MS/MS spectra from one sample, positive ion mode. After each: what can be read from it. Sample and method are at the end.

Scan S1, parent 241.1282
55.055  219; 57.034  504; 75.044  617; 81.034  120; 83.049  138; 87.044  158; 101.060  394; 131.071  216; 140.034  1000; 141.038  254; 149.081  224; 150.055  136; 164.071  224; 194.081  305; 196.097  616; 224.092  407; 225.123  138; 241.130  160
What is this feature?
Low-mass fragments fit 149.081 C6H13O4+, 140.034 C6H6NO3+, 75.044 C3H7O2+. No confident formula. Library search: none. RT 20 s.

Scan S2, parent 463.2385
57.034  583 <C3H5O+>; 59.050  62 <C3H7O+>; 75.044  1000 <C3H7O2+>; 83.049  67 <C5H7O+>; 85.065  60 <C5H9O+>; 87.044  107 <C4H7O2+>; 101.060  96 <C5H9O2+>; 113.060  101 <C6H9O2+>; 119.071  50 <C5H11O3+>; 129.055  148 <C6H9O3+>; 131.070  564 <C6H11O3+>; 149.081  423 <C6H13O4+>; 167.091  86 <C6H15O5+>; 205.107  67 <C9H17O5+>; 223.118  121 <C9H19O6+>; 241.128  107 <C9H21O7+>; 315.165  47 <C12H27O9+>; 463.238  95 <precursor>
What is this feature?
Ion C18H39O13+, likely [M+H]+ of C18H38O13; structure open. Confidence 0.98. RT 28 s.
Structure candidates for C18H38O13 [M+H]+, most likely first: OCC(O)COCC(O)COCC(O)COCC(O)COCC(O)COCC(O)CO 0.28 | OCC(O)COCC(COCC(COCC(O)CO)OCC(O)CO)OCC(O)CO 0.04 | OCC(CO)OCC(COC(CO)CO)OC(COC(CO)CO)COC(CO)CO 0.04 | something else 0.64

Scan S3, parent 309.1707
59.004  30; 81.034  42 <C5H5O+>; 84.081  225 <C5H10N+>; 111.044  76; 130.087  50; 155.201  44; 177.206  38; 188.907  41; 229.952  38; 230.242  39; 237.051  40; 252.113  1000 <C15H14N3O+ (loss of C3H7N)>; 253.116  190; 309.170  998 <precursor>
What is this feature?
Tentatively CN1CCN(C2=Nc3cc(O)ccc3Nc3ccccc32)CC1 or a related isomer (C18H20N4O, [M+H]+). Likely class: Benzodiazepines. A better scan would help confirm this. Confidence 0.51. RT 45 s.
Structure candidates for C18H20N4O [M+H]+, most likely first: CN1CCN(C2=Nc3cc(O)ccc3Nc3ccccc32)CC1 0.23 | CN1CCN(C2=Nc3ccc(O)cc3Nc3ccccc32)CC1 (in silico) 0.04 | 6-(4-methylpiperazin-1-yl)benzo[b][1,4]benzoxazepin-8-amine, CN1CCN(C2=Nc3ccccc3Oc3ccc(N)cc32)CC1 0.03 | something else 0.70

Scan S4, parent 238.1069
84.960  70; 89.060  163 <C4H9O2+>; 105.034  113 <C7H5O+>; 114.055  98 <C5H8NO2+>; 142.050  161 <C6H8NO3+ (loss of C6H8O)>; 146.097  159 <C10H12N+ (loss of C2H4O4)>; 163.075  71 <C10H11O2+ (loss of C2H5NO2)>; 164.107  267 <C10H14NO+ (loss of C2H2O3)>; 170.914  72; 176.107  84 <C11H14NO+ (loss of CH2O3)>; 188.925  123; 192.065  83 <C10H10NO3+ (loss of C2H6O)>; 192.102  1000 <C11H14NO2+ (loss of CH2O2)>; 193.106  161; 193.930  148; 210.113  129 <C11H16NO3+ (loss of CO)>; 211.941  70; 238.106  138 <precursor>
Identity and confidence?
Ion formula probably C12H16NO4+. Confidence 0.83. RT 69 s.

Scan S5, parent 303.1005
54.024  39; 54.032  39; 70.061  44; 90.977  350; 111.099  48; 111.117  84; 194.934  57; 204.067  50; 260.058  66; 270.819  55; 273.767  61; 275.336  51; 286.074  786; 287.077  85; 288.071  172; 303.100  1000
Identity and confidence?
Losses from the precursor: NH3 to 286.074. Low-mass fragments fit 111.117 C8H15+. No confident formula. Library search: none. RT 94 s.

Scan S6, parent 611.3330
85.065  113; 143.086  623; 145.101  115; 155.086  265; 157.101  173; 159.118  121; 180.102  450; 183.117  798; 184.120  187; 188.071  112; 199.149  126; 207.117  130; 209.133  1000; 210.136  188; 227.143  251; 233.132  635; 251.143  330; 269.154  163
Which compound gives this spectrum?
Low-mass fragments fit 157.101 C12H13+, 155.086 C12H11+, 145.101 C11H13+, 143.086 C11H11+, 85.065 C5H9O+. Candidate ion formulas, none certain: C34H47N2O8+ 0.23. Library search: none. RT 215 s.

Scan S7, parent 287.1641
90.977  917; 95.085  91 <C7H11+>; 143.086  143 <C11H11+>; 145.101  97 <C11H13+>; 153.091  96 <C9H13O2+>; 155.085  148 <C12H11+>; 181.101  123 <C14H13+>; 183.117  504 <C14H15+>; 185.133  263 <C14H17+>; 199.149  494 <C15H19+ (loss of C3H4O3)>; 209.133  1000 <C16H17+ (loss of C2H6O3)>; 210.136  158; 220.934  222; 227.143  189 <C16H19O+ (loss of C2H4O2)>; 233.132  395 <C18H17+ (loss of 3 H2O)>; 251.143  298 <C18H19O+ (loss of 2 H2O)>; 252.146  109; 269.154  247 <C18H21O2+ (loss of H2O)>
What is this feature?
Ion C18H23O3+, likely [M+H]+ of C18H22O3; structure open. Confidence 0.78. RT 217 s.
Structure candidates for C18H22O3 [M+H]+, most likely first: 6-[2-(2-cyclopentylphenyl)ethenyl]-4-hydroxyoxan-2-one, O=C1CC(O)CC(C=Cc2ccccc2C2CCCC2)O1 0.10 | O=C1CC(O)CC2(CCC3c4ccccc4CCC3C2)O1 0.03 | something else 0.87

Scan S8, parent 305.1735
90.977  104; 122.097  351; 141.070  110 <C11H9+>; 143.086  132 <C11H11+>; 157.101  249 <C12H13+>; 164.107  89; 180.102  182; 182.118  1000; 183.117  283 <C14H15+>; 185.133  92 <C14H17+>; 199.148  403 <C15H19+>; 201.128  288 <C14H17O+>; 209.133  598 <C16H17+ (loss of C2H8O4)>; 210.136  123; 233.132  135 <C18H17+ (loss of H8O4)>; 247.180  182; 251.143  135 <C18H19O+ (loss of 3 H2O)>; 269.153  117 <C18H21O2+ (loss of 2 H2O)>
Best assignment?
Ion formula probably C18H25O4+. A better scan would help confirm this. Confidence 0.61. RT 217 s.

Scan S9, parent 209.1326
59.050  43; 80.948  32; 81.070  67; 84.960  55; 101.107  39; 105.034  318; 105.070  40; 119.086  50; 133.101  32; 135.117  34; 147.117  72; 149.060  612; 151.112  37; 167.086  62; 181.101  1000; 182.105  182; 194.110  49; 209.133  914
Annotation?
The ion is C16H17+. A better scan would help confirm this. RT 220 s.

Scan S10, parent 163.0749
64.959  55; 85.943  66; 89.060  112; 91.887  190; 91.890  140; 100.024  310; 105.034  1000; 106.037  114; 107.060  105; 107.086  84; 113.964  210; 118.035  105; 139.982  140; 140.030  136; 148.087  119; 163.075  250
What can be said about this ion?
The ion is C10H11O2+. Some main peaks are unassigned, so the spectrum may be mixed. RT 297 s.

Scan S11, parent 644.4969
57.070  510 <C4H9+>; 71.086  422 <C5H11+>; 84.081  57; 85.101  192 <C6H13+>; 87.044  90 <C4H7O2+>; 89.060  1000 <C4H9O2+>; 97.101  91 <C7H13+>; 98.026  73; 133.086  566 <C6H13O3+>; 134.090  79; 177.112  91 <C8H17O4+>; 201.122  75; 350.683  78; 374.381  75; 384.393  79; 396.467  71
What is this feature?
Tentatively CCCCCCCCCCCCOCCOCCOCCOCCOCCOCCOCCOCCOCCOCCO or a related isomer (C32H66O11, [M+NH4]+). Likely class: Organooxygen compounds. Confidence 0.52. RT 340 s.
Structure candidates for C32H66O11 [M+NH4]+, most likely first: CCCCCCCCCCCCOCCOCCOCCOCCOCCOCCOCCOCCOCCOCCO 0.52 | something else 0.48

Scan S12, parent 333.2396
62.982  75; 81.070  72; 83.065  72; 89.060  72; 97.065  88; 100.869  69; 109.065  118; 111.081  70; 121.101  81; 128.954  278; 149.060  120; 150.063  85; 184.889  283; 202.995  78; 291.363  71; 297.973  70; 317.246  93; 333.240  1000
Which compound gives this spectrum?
Ion formula probably C19H34NaO3+. This ion alone may not settle the call. RT 397 s.

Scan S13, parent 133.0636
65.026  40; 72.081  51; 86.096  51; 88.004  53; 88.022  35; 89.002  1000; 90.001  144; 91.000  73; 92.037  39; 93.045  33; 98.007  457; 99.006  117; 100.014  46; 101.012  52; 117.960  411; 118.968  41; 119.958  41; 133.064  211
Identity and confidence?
Low-mass fragments fit 86.096 C5H12N+, 72.081 C4H10N+. No confident formula. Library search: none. RT 403 s.

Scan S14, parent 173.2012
58.065  39; 72.081  97 <C4H10N+>; 86.096  116 <C5H12N+ (loss of C5H13N)>; 87.044  47; 91.889  62; 92.037  46; 100.112  1000 <C6H14N+ (loss of C4H11N)>; 101.115  72; 114.011  34; 122.019  64; 128.144  660 <C8H18N+ (loss of C2H7N)>; 129.147  41; 131.930  33; 133.930  56; 149.941  40; 150.014  87; 151.941  146; 173.201  109 <precursor>
Annotation?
Ion C10H25N2+, likely [M+H]+ of C10H24N2; structure open. A better scan would help confirm this. Confidence 0.92. RT 500 s.

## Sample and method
Organism or sample type: Homo sapiens
Instrument: Q Exactive
Method: positive mode, Q Exactive
Clinical group: schizophrenia
Material: stool
Dataset: Schizophrenia and aging study
